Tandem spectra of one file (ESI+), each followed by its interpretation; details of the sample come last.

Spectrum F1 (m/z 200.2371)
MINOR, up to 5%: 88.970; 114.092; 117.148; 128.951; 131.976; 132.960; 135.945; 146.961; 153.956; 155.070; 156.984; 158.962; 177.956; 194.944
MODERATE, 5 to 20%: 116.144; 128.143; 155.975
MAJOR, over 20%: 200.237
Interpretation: Tentative composition C13H30N+. This scan alone may not settle the call. Observed at 0.2 min.

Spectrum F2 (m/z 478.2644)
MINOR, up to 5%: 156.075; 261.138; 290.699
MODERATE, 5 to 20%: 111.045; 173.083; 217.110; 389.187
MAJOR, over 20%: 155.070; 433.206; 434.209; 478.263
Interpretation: Mass differences fit C2H7N to 433.206. Fragments with one fitting formula: 111.045 C6H7O2+. Observed at 0.2 min.

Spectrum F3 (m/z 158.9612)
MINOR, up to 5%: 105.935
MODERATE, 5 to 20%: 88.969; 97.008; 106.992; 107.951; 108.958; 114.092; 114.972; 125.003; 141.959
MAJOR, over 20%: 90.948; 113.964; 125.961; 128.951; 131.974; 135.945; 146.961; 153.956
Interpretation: Reads as inorganic or metal-containing ion. Observed at 0.2 min.

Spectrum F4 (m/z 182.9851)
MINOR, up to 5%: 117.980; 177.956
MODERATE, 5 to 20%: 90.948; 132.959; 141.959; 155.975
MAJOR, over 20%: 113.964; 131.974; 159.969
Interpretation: Reads as inorganic or metal-containing ion. Observed at 0.2 min.

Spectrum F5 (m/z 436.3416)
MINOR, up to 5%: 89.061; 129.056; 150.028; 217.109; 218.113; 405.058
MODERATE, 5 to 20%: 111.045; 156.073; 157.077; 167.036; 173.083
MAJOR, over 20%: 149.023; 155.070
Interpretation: Likely formula C26H42O4 ([M+NH4]+, ion C26H46NO4+). Likely class: Benzene and substituted derivatives. This scan alone may not settle the call. Observed at 0.2 min.
Ranked candidates for C26H42O4 [M+NH4]+: Dinonyl phthalate, CCCCCCCCCOC(=O)c1ccccc1C(=O)OCCCCCCCCC: 0.07 | dinonan-2-yl benzene-1,3-dicarboxylate, CCCCCCCC(C)OC(=O)c1cccc(C(=O)OC(C)CCCCCCC)c1: 0.03 | none of these: 0.90
Assigned peaks: 173.083 C11H11NO+• | 149.023 C8H5O3+ | 129.056 C6H9O3+ | 111.045 C6H7O2+

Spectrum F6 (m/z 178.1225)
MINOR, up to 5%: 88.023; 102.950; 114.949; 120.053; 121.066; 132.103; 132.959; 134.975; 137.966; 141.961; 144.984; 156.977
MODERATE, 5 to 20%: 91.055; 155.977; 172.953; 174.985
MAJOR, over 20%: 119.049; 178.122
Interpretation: Tentative composition C11H16NO+. Observed at 0.2 min.
Assigned peaks: 178.122 C11H16NO+ precursor | 119.049 C8H7O+ loss of C3H9N | 91.055 C7H7+ loss of C4H9NO

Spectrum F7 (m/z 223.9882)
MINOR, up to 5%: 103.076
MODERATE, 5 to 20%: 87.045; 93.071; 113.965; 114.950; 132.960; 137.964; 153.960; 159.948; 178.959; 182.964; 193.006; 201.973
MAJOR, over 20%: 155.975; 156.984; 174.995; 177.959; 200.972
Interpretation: Reads as inorganic or metal-containing ion. Observed at 0.2 min.

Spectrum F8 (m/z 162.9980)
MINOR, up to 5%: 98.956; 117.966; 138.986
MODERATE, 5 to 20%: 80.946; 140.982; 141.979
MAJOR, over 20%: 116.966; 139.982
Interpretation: Reads as inorganic or metal-containing ion. Observed at 0.2 min.

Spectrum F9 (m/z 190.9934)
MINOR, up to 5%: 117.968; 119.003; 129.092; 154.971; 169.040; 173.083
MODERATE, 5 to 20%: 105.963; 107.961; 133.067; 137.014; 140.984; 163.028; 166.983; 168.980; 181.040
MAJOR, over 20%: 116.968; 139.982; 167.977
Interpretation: Reads as inorganic or metal-containing ion. Observed at 0.2 min.

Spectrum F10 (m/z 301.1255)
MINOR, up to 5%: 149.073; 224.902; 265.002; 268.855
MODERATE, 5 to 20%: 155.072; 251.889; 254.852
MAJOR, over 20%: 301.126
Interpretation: Tentative composition C12H22NaO7+. This scan alone may not settle the call. Observed at 0.2 min.

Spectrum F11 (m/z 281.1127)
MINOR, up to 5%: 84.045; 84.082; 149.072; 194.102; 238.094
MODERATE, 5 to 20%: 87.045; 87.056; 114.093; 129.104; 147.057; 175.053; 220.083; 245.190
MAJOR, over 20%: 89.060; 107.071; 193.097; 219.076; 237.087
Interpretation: Tentative composition C13H17N2O5+. This scan alone may not settle the call. Observed at 0.3 min.
Ranked candidates for C13H18N2O6 [M+H-H2O]+: Cc1ccc(NC(=O)OCCO)cc1NC(=O)OCCO: 0.21 | none of these: 0.79
Assigned peaks: 237.087 C11H13N2O4+ loss of C2H4O | 219.076 C11H11N2O3+ loss of C2H6O2 | 193.097 C10H13N2O2+ loss of C3H4O3 | 149.072 C8H9N2O+ | 107.071 C4H11O3+ | 89.060 C4H9O2+ | 87.056 C3H7N2O+ | 87.045 C4H7O2+

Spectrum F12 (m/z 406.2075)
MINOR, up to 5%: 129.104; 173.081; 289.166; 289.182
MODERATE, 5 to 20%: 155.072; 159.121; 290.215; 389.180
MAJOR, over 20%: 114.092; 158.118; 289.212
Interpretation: Tentative composition C18H32NO9+. This scan alone may not settle the call. Observed at 0.3 min.
Assigned peaks: 389.180 C18H29O9+ loss of NH3 | 158.118 C8H16NO2+

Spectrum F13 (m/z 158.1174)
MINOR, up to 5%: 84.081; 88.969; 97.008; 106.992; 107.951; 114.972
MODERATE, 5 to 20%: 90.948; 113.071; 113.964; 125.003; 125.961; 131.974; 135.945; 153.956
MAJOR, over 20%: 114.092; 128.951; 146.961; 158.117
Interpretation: Composition C8H16NO2+; not identified further. This scan alone may not settle the call. Observed at 0.3 min.

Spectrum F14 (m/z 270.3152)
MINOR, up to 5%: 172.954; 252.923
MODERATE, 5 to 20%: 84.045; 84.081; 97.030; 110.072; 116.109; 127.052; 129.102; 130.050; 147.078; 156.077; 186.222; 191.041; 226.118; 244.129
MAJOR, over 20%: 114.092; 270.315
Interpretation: Tentative composition C18H40N+. This scan alone may not settle the call. Much of the strong signal is not assigned to this ion. Observed at 0.3 min.

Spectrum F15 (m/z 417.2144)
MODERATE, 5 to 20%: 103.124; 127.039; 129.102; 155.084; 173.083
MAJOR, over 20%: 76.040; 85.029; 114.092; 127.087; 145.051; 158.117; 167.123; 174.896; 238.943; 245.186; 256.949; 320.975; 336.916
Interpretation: Fragments with one fitting formula: 114.092 C6H12NO+, 85.029 C4H5O2+, 76.040 C2H6NO2+. Observed at 0.3 min.

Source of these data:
Organism: Homo sapiens
Acquired on: Q Exactive
Preparation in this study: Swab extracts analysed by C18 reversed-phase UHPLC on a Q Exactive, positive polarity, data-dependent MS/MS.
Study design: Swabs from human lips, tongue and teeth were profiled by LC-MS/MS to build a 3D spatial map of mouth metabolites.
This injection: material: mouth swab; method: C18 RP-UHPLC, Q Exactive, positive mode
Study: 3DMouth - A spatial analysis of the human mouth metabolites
